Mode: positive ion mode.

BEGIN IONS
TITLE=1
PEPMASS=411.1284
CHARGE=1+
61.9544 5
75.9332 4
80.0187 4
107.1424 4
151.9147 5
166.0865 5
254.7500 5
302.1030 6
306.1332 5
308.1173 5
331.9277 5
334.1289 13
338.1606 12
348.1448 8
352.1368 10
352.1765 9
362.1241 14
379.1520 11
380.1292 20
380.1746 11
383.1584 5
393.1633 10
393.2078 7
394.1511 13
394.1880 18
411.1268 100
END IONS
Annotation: Best ion formula, uncertain: C19H23O10+. This scan alone may not settle the call. Eluted at 225 s.

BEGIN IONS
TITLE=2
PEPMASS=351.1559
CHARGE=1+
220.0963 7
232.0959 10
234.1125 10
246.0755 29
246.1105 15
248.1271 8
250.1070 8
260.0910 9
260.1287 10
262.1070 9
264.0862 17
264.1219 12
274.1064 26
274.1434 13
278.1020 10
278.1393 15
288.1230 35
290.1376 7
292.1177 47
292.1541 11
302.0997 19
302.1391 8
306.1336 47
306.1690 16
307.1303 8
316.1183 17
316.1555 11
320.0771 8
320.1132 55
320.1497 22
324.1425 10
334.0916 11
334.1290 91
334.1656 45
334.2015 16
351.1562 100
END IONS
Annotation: Best ion formula, uncertain: C20H24NaO4+. This scan alone may not settle the call. Eluted at 227 s.

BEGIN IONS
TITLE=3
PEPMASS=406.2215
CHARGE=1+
362.2322 13 C21H32NO4+ (CO2 lost)
374.1211 2
406.2225 100 C22H32NO6+ (precursor)
END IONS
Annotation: Best ion formula, uncertain: C22H32NO6+. This scan alone may not settle the call. Eluted at 230 s.

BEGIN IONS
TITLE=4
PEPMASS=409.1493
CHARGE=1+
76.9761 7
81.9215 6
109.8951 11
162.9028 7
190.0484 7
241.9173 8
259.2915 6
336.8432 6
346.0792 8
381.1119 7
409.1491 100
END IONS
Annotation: Best ion formula, uncertain: C20H25O9+. This scan alone may not settle the call. Eluted at 230 s.

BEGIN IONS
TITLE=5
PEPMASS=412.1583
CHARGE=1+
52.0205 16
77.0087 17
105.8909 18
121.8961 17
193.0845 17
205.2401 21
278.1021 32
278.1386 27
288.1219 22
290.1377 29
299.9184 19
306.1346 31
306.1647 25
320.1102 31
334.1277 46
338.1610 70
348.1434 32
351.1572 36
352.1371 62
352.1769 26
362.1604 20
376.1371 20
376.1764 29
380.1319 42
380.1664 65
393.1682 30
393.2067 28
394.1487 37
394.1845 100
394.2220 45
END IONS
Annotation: Best ion formula, uncertain: C19H26NO9+. This ion alone may not settle the call. Eluted at 236 s.

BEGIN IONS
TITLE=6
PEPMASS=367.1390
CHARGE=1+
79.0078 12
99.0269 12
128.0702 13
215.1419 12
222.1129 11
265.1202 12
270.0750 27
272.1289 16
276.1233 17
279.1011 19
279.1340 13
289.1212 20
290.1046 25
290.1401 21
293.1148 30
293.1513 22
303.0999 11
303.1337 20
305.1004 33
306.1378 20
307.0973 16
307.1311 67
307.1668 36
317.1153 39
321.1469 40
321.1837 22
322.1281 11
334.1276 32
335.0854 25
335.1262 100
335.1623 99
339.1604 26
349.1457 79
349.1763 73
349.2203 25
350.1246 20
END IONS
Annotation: Best ion formula, uncertain: C18H23O8+. This scan alone may not settle the call. Eluted at 238 s.

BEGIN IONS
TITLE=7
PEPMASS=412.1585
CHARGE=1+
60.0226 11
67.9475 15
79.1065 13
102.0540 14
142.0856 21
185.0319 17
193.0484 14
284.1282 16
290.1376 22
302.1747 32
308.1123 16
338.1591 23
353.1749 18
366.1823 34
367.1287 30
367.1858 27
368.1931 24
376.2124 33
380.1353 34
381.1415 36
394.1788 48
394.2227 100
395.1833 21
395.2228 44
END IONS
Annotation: Low-mass fragments fit 142.0856 C7H12NO2+, 102.0540 C4H8NO2+. No confident formula. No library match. Eluted at 248 s.

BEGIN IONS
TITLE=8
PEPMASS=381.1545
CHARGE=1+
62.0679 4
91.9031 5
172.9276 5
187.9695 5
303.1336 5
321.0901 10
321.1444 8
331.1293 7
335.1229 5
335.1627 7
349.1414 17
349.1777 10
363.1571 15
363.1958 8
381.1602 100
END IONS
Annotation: Best ion formula, uncertain: C19H25O8+. This scan alone may not settle the call. Eluted at 251 s.

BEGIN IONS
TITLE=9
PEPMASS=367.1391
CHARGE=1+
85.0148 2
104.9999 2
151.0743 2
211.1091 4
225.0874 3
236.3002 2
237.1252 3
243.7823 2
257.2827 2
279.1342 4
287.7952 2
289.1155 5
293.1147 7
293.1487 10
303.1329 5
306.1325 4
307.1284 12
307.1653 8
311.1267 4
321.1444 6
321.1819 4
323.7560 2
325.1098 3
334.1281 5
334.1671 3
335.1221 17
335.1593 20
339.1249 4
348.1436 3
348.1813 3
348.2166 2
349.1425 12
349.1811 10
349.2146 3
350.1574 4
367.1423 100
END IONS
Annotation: Likely metal adduct ion. Eluted at 258 s.

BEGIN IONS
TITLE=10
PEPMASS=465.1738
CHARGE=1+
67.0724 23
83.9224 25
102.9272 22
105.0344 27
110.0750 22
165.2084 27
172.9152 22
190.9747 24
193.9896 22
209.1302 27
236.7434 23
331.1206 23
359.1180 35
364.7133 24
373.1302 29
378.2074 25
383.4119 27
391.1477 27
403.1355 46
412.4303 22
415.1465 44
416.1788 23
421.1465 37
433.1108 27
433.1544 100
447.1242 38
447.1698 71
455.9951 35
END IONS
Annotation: Best ion formula, uncertain: C23H29O10+. This scan alone may not settle the call. Eluted at 281 s.

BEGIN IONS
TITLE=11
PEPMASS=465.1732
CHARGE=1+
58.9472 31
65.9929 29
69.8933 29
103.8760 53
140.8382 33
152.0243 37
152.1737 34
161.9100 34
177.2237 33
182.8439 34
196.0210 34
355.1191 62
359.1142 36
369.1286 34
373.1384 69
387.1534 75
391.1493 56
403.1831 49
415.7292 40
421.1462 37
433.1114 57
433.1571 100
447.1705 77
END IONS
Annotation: Best ion formula, uncertain: C23H29O10+. This scan alone may not settle the call. Eluted at 283 s.

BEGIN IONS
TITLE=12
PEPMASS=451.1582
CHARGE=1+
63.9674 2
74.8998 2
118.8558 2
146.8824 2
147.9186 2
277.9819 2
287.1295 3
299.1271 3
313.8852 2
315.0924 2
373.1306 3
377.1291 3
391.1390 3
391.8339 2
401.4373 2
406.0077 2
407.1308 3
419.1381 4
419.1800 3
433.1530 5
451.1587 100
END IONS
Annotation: Composition C22H27O10+; not identified further. This scan alone may not settle the call. Eluted at 286 s.

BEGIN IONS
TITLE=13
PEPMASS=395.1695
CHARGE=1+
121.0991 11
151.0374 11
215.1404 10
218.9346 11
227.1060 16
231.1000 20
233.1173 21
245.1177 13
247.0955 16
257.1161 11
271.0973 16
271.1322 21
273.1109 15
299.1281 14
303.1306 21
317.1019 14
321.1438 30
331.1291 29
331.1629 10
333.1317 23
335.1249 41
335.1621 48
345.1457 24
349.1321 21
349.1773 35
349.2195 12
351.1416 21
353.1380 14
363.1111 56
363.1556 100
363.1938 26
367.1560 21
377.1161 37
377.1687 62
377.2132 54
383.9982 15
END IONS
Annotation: Composition C20H27O8+; not identified further. This scan alone may not settle the call. Eluted at 288 s.

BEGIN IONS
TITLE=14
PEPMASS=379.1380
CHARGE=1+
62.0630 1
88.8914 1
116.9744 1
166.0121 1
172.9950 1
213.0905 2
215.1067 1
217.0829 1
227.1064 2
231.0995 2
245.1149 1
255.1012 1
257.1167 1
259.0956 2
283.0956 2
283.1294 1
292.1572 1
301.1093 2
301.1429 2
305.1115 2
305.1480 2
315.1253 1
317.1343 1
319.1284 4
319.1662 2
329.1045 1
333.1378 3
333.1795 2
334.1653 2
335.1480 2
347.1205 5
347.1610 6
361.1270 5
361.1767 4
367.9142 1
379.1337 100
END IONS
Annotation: Losses from the precursor: H2O to 361.1270, CO2 to 335.1480. Low-mass fragments fit 166.0121 C7H4NO4+. No confident formula. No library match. Eluted at 292 s.

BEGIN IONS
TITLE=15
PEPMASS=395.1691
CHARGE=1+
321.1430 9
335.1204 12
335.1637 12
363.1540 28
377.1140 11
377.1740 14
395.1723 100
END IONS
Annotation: Best ion formula, uncertain: C20H27O8+. This scan alone may not settle the call. Eluted at 295 s.

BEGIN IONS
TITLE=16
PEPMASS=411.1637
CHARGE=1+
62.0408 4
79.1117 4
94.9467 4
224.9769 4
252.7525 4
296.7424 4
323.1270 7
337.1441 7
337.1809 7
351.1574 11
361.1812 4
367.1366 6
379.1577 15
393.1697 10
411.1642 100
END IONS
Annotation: Composition C20H27O9+; not identified further. This scan alone may not settle the call. Eluted at 295 s.

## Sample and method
Source given for the study: environmental samples
MS platform: Q Exactive
Sample metadata: material: deep seawater dissolved organic matter; setting: Eastern Tropical North Pacific, deep water (>500 m)
Title: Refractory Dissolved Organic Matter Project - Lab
